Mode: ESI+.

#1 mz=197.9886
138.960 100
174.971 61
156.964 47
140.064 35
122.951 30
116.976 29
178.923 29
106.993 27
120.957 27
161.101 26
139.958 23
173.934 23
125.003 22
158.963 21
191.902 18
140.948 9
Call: Likely inorganic or metal-containing ion. A better scan would help confirm this. tR 1.1 min.

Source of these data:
Listed for the study as a whole: Acropora, Porites
Instrument: maXis
Transect sample: A
Method: maXis qTOF positive mode
Extract: 70% methanol
Material: coral or algae tissue disc
Setting: Millennium island
Study: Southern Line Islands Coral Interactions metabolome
